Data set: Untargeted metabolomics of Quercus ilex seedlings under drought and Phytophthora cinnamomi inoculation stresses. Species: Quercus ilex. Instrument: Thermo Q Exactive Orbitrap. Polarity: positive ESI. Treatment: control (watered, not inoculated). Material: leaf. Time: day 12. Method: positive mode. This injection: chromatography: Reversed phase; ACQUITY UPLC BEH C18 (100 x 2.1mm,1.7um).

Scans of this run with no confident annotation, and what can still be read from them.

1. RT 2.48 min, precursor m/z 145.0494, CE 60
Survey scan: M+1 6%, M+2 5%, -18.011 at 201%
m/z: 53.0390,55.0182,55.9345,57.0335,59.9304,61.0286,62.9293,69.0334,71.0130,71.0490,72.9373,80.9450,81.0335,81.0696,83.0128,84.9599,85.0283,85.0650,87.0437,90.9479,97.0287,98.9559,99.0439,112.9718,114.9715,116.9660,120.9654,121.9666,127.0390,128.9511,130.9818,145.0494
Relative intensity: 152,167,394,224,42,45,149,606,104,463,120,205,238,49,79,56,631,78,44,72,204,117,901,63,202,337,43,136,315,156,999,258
label: C4H5+ (loss of C2H4O4),C3H3O+ (loss of C3H6O3),-,C3H5O+ (loss of C3H4O3),-,C2H5O2+ (loss of C4H4O2),-,C4H5O+ (loss of C2H4O3),C3H3O2+ (loss of C3H6O2),C4H7O+ (loss of C2H2O3),-,-,C5H5O+ (loss of CH2O2 + H2O),-,C4H3O2+ (loss of C2H6O2),-,C4H5O2+ (loss of C2H4O2),-,C4H7O2+ (loss of C2H2O2),-,C5H5O2+ (loss of CH4O2),-,C5H7O2+ (loss of CH2O2),-,-,-,-,-,C6H7O3+ (loss of H2O),-,-,C6H9O4+ (precursor)
Call: Composition C6H9O4+; not identified further.

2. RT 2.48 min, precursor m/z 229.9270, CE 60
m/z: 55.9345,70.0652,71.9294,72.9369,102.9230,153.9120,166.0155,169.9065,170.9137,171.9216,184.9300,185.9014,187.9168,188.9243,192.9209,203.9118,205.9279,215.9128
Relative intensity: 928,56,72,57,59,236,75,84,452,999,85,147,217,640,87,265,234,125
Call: Likely inorganic or metal-containing ion.

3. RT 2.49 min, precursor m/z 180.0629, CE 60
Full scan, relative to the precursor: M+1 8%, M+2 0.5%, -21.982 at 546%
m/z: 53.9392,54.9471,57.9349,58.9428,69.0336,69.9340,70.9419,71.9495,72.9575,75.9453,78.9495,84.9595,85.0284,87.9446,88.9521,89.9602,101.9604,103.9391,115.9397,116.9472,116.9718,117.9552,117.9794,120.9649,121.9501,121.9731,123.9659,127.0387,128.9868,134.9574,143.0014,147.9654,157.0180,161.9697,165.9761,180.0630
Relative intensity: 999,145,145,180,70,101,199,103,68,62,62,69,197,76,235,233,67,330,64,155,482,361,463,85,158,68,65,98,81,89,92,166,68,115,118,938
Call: Composition C7H11NNaO3+; not identified further. This ion alone may not settle the call. Much of the strong signal is not assigned to this ion.
